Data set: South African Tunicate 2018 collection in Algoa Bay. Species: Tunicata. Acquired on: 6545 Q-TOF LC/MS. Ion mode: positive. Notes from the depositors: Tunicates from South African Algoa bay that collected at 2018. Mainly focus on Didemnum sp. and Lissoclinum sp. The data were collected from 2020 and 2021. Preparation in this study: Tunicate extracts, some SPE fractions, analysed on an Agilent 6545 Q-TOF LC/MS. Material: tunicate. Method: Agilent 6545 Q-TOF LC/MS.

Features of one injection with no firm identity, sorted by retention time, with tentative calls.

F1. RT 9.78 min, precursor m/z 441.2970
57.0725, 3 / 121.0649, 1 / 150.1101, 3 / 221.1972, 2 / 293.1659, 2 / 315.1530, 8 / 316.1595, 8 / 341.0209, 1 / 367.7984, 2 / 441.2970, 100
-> Tentative composition C26H42NaO4+.

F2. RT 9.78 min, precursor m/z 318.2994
88.0747, 14 (C4H10NO+) / 178.0936, 11 / 212.2389, 9 / 256.2620, 51 (C16H34NO+ (loss of C2H6O2)) / 300.2929, 3 / 318.2997, 100 (C18H40NO3+ precursor)
-> Likely formula C18H39NO3 ([M+H]+, ion C18H40NO3+). Class: Organonitrogen compounds. Estimated probability 0.73.
Candidates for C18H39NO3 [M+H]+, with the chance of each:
0.07 N,N-bis(3-hydroxypropyl)dodecan-1-amine oxide, CCCCCCCCCCCC[N+]([O-])(CCCO)CCCO
0.03 1-[bis(1-hydroxyethyl)amino]tetradecan-2-ol, CCCCCCCCCCCCC(O)CN(C(C)O)C(C)O
0.90 not listed

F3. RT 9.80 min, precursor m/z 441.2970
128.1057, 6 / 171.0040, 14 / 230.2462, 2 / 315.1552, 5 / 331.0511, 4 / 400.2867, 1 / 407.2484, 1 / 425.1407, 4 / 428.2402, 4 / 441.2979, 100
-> Likely formula C26H42O4 ([M+Na]+, ion C26H42NaO4+).

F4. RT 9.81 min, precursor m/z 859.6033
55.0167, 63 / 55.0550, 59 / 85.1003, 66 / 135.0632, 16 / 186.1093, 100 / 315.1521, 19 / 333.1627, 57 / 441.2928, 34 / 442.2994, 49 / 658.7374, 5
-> Ion formula C52H84NaO8+; adduct and structure open. This scan alone may not settle the call.

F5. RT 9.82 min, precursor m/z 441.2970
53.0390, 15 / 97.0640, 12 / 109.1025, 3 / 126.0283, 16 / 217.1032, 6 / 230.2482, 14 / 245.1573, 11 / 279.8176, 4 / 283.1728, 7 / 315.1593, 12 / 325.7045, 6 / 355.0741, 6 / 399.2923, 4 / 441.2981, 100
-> Tentative composition C26H42NaO4+. This scan alone may not settle the call.

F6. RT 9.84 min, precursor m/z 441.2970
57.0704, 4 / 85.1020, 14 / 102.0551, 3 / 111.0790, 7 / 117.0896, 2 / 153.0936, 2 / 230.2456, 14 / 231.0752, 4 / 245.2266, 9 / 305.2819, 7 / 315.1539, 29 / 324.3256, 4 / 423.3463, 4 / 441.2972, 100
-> Likely formula C26H42O4 ([M+Na]+, ion C26H42NaO4+).

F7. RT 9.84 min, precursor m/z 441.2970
55.0539, 25 (C4H7+) / 57.0704, 42 (C4H9+) / 73.0281, 100 (C3H5O2+) / 73.0482, 19 / 83.0488, 75 (C5H7O+) / 93.0715, 41 / 147.0660, 56 (C6H11O4+) / 164.8745, 19 / 207.0337, 31 / 277.8065, 24 / 341.0200, 30 / 387.1245, 48 / 388.2308, 40 / 397.2990, 28
-> Tentative composition C26H42NaO4+. Class: Benzene and substituted derivatives. This scan alone may not settle the call. Estimated probability 0.81.
Candidates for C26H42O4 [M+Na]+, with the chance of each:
0.30 Diisononyl phthalate, CC(C)CCCCCCOC(=O)c1ccccc1C(=O)OCCCCCCC(C)C
0.04 Bis(3,5,5-trimethylhexyl) phthalate, CC(CCOC(=O)c1ccccc1C(=O)OCCC(C)CC(C)(C)C)CC(C)(C)C
0.03 CCCCC(CC)CCOC(=O)c1ccccc1C(=O)OCC(C)CCC(C)CC
0.63 not listed

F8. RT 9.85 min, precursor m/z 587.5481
89.0605, 8 / 113.0598, 3 (C6H9O2+) / 209.0850, 3 / 211.1283, 1 / 262.2253, 6 / 283.2643, 7 (C18H35O2+) / 293.2812, 3 (C18H38NaO+) / 297.2787, 5 (C19H37O2+) / 359.2173, 1 / 543.4839, 3 (C33H64N2NaO2+ (loss of C3H8)) / 570.4648, 5 / 571.5432, 1 / 587.5475, 100 (C36H72N2NaO2+ precursor)
-> Tentatively N-[2-(hexadecanoylamino)ethyl]octadecanamide, CCCCCCCCCCCCCCCCCC(=O)NCCNC(=O)CCCCCCCCCCCCCCC or a related isomer (C36H72N2O2, [M+Na]+). This ion alone may not settle the call. Estimated probability 0.56.
